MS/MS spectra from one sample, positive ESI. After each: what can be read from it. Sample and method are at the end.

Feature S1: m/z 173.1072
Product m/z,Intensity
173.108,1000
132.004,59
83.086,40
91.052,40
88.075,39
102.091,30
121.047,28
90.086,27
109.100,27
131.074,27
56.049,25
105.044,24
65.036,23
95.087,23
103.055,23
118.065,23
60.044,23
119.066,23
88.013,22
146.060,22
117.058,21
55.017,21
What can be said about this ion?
Tentative composition C11H13N2+. Retention time: 809 s.

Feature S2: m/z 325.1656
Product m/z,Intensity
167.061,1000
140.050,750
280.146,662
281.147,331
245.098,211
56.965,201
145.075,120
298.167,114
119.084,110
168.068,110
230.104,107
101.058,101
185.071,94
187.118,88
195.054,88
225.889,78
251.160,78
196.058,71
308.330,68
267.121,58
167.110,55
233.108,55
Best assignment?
Likely formula C18H20N4O2 ([M+H]+, ion C18H21N4O2+). Confidence 0.88. Retention time: 807 s.
Fragment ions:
  m/z 140.050 C10H6N+
  m/z 167.061 C11H7N2+
  m/z 168.068 C11H8N2+•
  m/z 185.071 C11H9N2O+
  m/z 230.104 C13H14N2O2+•
  m/z 233.108 C16H13N2+ (C2H8N2O2 lost)
  m/z 280.146 C17H18N3O+ (CH3NO lost)

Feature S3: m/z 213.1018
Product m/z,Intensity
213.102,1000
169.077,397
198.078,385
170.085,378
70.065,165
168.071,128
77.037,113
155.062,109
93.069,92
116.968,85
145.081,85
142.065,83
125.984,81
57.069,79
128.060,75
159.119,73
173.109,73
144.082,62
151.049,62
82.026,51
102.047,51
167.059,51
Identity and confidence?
Likely formula C13H12N2O ([M+H]+, ion C13H13N2O+). Retention time: 812 s.

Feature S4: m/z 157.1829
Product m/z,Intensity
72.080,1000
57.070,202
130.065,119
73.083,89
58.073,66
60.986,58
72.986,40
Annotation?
Formula: undetermined. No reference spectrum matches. Retention time: 814 s.

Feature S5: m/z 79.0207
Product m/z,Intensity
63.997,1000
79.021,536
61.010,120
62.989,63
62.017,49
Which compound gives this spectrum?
[M+H]+ of C2H6OS, probably Dimethyl sulfoxide, C[S+](C)[O-]. Confidence 0.78. Retention time: 816 s.
Fragment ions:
  m/z 61.010 C2H5S+ (H2O lost)
  m/z 79.021 C2H7OS+ precursor
Ranked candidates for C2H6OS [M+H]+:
  78% Dimethyl sulfoxide, C[S+](C)[O-]
  22% other

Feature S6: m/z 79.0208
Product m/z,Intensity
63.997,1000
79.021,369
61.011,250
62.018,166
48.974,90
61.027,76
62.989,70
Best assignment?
[M+H]+ of C2H6OS, probably Dimethyl sulfoxide, C[S+](C)[O-]. Confidence 0.78. Retention time: 829 s.
Fragment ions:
  m/z 48.974 HOS+ (C2H6 lost)
  m/z 61.011 C2H5S+ (H2O lost)
  m/z 62.989 CH3OS+ (CH4 lost)
  m/z 79.021 C2H7OS+ precursor
Ranked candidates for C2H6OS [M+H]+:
  78% Dimethyl sulfoxide, C[S+](C)[O-]
  22% other

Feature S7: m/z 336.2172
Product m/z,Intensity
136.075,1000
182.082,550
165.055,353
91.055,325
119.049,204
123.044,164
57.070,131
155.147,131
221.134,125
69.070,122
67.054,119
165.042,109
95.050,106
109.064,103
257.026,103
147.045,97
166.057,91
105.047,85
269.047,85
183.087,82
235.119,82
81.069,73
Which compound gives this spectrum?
[M+H]+ of C19H29NO4, probably C10:0 N-Acyl Tyrosine, CCCCCCCCCC(=O)NC(Cc1ccc(O)cc1)C(=O)O. Confidence 0.73. Retention time: 824 s.
Fragment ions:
  m/z 57.070 C4H9+ from *CCCC
  m/z 67.054 C5H7+
  m/z 69.070 C5H9+
  m/z 81.069 C6H9+
  m/z 95.050 C6H7O+ from *c1ccc(O)cc1
  m/z 119.049 C8H7O+
  m/z 123.044 C7H7O2+
  m/z 136.075 C8H10NO+ tyrosine immonium
  m/z 147.045 C9H7O2+
  m/z 165.042 C8H7NO3+•
  m/z 165.055 C9H9O3+ from *C(Cc1ccc(O)cc1)C(=O)O
  m/z 182.082 C9H12NO3+ from *NC(Cc1ccc(O)cc1)C(=O)O
Ranked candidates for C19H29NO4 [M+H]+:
  73% C10:0 N-Acyl Tyrosine, CCCCCCCCCC(=O)NC(Cc1ccc(O)cc1)C(=O)O
  27% other

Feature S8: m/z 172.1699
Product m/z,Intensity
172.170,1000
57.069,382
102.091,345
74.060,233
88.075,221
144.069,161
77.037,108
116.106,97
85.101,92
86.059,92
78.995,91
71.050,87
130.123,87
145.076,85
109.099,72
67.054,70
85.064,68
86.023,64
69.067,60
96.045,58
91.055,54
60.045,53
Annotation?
Likely formula C10H21NO ([M+H]+, ion C10H22NO+). Retention time: 810 s.

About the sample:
Species: Pseudomonas aeruginosa
Instrument: timsTOF Pro
Medium: LB medium
Material: bacterial cell pellet
Time: grown to OD600 about 2
Method: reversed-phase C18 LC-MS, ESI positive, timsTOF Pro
Strain: isolate ZG8510487
Extract: methanol
Title: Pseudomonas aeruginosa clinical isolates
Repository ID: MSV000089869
